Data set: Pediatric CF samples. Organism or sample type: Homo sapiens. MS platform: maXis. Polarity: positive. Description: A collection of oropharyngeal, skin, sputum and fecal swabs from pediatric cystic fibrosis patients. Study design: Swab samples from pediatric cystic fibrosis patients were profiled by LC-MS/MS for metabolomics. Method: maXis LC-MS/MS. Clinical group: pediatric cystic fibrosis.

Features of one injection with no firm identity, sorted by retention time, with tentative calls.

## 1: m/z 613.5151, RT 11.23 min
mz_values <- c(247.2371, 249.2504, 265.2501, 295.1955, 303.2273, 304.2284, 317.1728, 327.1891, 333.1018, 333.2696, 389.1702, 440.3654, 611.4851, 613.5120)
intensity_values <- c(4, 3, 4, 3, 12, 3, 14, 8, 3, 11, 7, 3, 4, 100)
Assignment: Best ion formula, uncertain: C38H70NaO4+. A better scan would help confirm this.

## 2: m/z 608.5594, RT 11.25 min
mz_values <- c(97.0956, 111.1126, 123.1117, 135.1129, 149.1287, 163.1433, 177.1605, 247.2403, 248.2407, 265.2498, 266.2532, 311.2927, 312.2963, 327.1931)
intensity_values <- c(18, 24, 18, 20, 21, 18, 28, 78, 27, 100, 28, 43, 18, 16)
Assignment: The ion is C38H74NO4+. Some main peaks are unassigned, so the spectrum may be mixed.

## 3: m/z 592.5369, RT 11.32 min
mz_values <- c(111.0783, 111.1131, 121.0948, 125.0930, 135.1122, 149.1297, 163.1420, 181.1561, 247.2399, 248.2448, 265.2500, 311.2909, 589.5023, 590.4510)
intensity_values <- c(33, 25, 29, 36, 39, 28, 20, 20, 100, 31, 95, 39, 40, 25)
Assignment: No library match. No confident formula. Low-mass fragments fit 135.1122 C5H15N2O2+.

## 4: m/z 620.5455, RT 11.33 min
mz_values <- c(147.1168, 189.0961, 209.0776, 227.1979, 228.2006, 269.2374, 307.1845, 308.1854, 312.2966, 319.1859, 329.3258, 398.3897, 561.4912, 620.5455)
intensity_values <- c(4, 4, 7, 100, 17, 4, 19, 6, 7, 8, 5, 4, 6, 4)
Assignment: Best ion formula, uncertain: C35H74NO7+. A better scan would help confirm this. Some main peaks are unassigned, so the spectrum may be mixed.

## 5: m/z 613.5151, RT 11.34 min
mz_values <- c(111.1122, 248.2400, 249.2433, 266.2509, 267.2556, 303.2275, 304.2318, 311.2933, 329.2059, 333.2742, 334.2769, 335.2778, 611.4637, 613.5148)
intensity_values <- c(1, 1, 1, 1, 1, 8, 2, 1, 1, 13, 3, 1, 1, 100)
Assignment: Tentatively 14-[(9Z,12Z)-octadeca-9,12-dienoyl]oxyicosanoic acid, CCCCCC=CCC=CCCCCCCCC(=O)OC(CCCCCC)CCCCCCCCCCCCC(=O)O or a related isomer (C38H70O4, [M+Na]+). Class: Fatty Acyls.
Possible structures for C38H70O4 [M+Na]+ (probability): CCCCCCCCC=CCCCCCCCCCC(=O)OC(CC=CCCCCCCCC(=O)O)CCCCCC: 14%; FAHFA 38:2, CCCCCCCCC=CCCCCCCCCCC(=O)OC(C=CCCCCCCCC)CCCCCCC(=O)O: 9%; 9-[(9Z,12Z)-octadeca-9,12-dienoyl]oxyicosanoic acid, CCCCCC=CCC=CCCCCCCCC(=O)OC(CCCCCCCCCCC)CCCCCCCC(=O)O: 8%; 14-[(9Z,12Z)-octadeca-9,12-dienoyl]oxyicosanoic acid, CCCCCC=CCC=CCCCCCCCC(=O)OC(CCCCCC)CCCCCCCCCCCCC(=O)O: 7%; 10-[(9Z,12Z)-octadeca-9,12-dienoyl]oxyicosanoic acid, CCCCCC=CCC=CCCCCCCCC(=O)OC(CCCCCCCCCC)CCCCCCCCC(=O)O: 6%; none of these: 56%
Peak formulas, by exact mass: 613.5148 = C38H70NaO4+ (precursor); 333.2742 = C20H38NaO2+; 311.2933 = C20H39O2+; 303.2275 = C18H32NaO2+

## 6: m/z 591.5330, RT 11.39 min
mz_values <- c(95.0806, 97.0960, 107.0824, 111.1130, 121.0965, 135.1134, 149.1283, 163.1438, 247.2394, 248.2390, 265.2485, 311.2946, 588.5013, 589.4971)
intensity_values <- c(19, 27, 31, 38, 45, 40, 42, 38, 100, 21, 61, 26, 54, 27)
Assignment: Best ion formula, uncertain: C38H71O4+. A better scan would help confirm this. Some main peaks are unassigned, so the spectrum may be mixed.

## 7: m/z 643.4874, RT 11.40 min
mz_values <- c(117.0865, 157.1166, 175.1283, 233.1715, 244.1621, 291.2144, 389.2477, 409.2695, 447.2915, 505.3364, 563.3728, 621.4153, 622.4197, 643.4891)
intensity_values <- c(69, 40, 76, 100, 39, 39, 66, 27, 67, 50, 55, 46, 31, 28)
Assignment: Best ion formula, uncertain: C38H68NaO6+. A better scan would help confirm this. Some main peaks are unassigned, so the spectrum may be mixed.

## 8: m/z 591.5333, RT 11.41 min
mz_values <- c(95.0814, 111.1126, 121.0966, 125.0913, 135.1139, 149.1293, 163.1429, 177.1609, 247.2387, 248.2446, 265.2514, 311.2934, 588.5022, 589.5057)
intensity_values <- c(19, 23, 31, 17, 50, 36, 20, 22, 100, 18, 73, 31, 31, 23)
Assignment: The ion is C38H71O4+. Another ion of the same compound would help confirm this. Some main peaks are unassigned, so the spectrum may be mixed.

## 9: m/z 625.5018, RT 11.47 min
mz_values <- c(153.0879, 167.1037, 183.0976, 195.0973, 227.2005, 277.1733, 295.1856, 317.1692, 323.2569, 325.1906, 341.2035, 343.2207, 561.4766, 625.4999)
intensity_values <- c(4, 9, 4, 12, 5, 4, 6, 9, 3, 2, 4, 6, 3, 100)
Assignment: Best ion formula, uncertain: C35H70NaO7+. Another ion of the same compound would help confirm this.

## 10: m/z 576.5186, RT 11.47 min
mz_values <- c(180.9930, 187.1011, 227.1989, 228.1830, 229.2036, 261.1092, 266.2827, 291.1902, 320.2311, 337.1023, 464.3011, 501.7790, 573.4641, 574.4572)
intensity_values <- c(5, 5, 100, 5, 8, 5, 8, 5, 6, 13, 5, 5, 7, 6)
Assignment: Tentatively 2-[2-[2-(2-tridecoxyethoxy)ethoxy]ethoxy]ethyl dodecanoate, CCCCCCCCCCCCCOCCOCCOCCOCCOC(=O)CCCCCCCCCCC or a related isomer (C33H66O6, [M+NH4]+). Class: Fatty Acyls. A better scan would help confirm this.
Possible structures for C33H66O6 [M+NH4]+ (probability): 2-[2-[2-(2-tridecoxyethoxy)ethoxy]ethoxy]ethyl dodecanoate, CCCCCCCCCCCCCOCCOCCOCCOCCOC(=O)CCCCCCCCCCC: 50%; none of these: 50%
Peak formulas, by exact mass: 266.2827 = C18H36N+; 227.1989 = C14H27O2+

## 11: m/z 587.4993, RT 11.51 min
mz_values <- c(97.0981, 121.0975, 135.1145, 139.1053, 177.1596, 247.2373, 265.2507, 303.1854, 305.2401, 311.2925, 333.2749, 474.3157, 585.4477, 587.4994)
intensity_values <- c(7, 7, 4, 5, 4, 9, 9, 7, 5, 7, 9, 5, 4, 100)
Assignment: Best ion formula, uncertain: C36H68NaO4+. A better scan would help confirm this.

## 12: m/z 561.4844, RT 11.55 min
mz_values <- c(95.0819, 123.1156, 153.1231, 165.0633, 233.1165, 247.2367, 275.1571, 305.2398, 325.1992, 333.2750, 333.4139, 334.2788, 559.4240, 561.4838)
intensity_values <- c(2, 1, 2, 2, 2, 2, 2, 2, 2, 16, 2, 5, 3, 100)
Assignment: Best ion formula, uncertain: C34H66NaO4+. Another ion of the same compound would help confirm this.

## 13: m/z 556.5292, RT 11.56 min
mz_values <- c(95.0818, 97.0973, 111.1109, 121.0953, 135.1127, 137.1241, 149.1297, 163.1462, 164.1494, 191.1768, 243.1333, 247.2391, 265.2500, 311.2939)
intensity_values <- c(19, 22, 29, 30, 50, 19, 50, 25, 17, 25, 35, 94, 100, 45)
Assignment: Likely formula C34H66O4 ([M+NH4]+, ion C34H70NO4+). Some main peaks are unassigned, so the spectrum may be mixed.

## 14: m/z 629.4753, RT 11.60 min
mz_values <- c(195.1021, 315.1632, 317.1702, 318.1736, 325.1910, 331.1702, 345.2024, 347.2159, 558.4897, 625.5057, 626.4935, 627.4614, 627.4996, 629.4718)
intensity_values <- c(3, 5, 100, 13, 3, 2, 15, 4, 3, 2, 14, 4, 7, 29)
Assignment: Best ion formula, uncertain: C39H65O6+. A better scan would help confirm this. Some main peaks are unassigned, so the spectrum may be mixed.

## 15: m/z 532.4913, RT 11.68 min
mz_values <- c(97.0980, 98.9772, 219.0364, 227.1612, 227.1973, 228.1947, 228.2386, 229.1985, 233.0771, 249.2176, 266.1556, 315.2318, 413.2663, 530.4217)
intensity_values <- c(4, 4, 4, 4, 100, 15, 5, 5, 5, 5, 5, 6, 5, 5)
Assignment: The ion is C31H66NO5+. A better scan would help confirm this. Some main peaks are unassigned, so the spectrum may be mixed.

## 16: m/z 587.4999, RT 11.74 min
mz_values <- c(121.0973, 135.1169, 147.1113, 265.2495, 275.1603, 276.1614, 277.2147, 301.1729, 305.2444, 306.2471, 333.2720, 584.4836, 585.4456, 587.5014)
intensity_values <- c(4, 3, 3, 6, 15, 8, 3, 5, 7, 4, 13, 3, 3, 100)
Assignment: The ion is C36H68NaO4+. A better scan would help confirm this.

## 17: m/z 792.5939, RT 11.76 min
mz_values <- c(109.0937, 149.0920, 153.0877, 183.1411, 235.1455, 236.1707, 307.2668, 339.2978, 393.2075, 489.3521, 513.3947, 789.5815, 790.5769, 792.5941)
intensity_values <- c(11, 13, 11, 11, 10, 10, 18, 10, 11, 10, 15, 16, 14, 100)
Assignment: The ion is C44H83NNaO9+. Another ion of the same compound would help confirm this.

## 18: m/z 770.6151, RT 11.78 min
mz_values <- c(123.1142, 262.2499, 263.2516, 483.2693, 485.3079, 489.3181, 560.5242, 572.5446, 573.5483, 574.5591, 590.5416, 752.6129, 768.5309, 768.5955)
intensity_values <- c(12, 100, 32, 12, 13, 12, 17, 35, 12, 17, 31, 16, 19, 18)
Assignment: The ion is C44H84NO9+. A better scan would help confirm this.

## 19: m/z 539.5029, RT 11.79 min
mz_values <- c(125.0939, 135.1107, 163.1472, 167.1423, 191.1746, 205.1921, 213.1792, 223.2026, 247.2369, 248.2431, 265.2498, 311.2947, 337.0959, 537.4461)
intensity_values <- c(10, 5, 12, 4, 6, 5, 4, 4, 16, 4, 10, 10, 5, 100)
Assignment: The ion is C34H67O4+. A better scan would help confirm this. Some main peaks are unassigned, so the spectrum may be mixed.

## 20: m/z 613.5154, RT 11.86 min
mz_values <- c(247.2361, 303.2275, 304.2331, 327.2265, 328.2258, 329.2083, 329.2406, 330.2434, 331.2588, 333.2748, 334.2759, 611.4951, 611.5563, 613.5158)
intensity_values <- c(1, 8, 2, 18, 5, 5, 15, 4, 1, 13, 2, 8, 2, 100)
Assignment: Best ion formula, uncertain: C38H70NaO4+. A better scan would help confirm this.

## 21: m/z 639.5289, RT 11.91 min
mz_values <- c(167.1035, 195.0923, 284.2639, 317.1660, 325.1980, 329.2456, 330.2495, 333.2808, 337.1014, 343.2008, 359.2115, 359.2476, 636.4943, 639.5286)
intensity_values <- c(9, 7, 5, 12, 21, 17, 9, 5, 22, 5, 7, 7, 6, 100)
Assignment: Best ion formula, uncertain: C40H72NaO4+. A better scan would help confirm this.

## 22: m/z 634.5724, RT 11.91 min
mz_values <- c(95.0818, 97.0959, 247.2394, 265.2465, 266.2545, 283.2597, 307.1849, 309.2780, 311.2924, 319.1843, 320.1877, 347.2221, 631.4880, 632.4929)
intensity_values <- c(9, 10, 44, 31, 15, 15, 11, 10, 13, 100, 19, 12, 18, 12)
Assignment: Best ion formula, uncertain: C40H76NO4+. A better scan would help confirm this. Some main peaks are unassigned, so the spectrum may be mixed.

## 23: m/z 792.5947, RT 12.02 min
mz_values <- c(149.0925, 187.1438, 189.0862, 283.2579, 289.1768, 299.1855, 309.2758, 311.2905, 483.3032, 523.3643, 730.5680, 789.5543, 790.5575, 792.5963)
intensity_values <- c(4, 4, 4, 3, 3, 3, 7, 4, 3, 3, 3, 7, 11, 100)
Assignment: Best ion formula, uncertain: C44H83NNaO9+. Another ion of the same compound would help confirm this.

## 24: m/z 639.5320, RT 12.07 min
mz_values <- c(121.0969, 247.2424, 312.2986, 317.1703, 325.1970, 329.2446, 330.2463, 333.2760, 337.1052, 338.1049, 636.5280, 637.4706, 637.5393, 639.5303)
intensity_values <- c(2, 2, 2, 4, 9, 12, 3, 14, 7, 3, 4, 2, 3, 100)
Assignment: Best ion formula, uncertain: C40H72NaO4+. A better scan would help confirm this.

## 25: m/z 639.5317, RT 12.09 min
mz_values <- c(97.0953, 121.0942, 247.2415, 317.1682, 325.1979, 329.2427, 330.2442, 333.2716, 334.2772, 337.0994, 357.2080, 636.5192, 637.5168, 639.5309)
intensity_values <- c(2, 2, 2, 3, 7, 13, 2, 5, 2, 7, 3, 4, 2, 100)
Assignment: Best ion formula, uncertain: C40H72NaO4+. A better scan would help confirm this.

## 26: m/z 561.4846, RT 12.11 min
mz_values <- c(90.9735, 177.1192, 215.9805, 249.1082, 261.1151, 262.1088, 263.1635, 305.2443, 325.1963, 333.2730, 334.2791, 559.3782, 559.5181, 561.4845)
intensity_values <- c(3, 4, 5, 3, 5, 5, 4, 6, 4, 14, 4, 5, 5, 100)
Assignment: Best ion formula, uncertain: C36H65O4+. A better scan would help confirm this.

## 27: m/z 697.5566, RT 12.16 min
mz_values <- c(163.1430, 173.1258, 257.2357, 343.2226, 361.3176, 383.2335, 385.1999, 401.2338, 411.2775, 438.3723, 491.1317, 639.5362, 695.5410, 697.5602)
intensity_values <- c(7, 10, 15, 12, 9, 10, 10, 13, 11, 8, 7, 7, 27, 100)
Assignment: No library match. No confident formula. Low-mass fragments fit 163.1430 C7H19N2O2+.

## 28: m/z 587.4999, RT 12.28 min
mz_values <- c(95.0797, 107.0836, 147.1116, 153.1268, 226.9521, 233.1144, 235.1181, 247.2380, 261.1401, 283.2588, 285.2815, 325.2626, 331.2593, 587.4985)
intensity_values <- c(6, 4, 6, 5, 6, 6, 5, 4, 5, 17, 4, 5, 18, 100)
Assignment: Best ion formula, uncertain: C36H68NaO4+. A better scan would help confirm this.

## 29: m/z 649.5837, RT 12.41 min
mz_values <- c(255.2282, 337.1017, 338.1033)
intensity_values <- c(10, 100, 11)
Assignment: Best ion formula, uncertain: C40H77N2O4+. Another ion of the same compound would help confirm this.
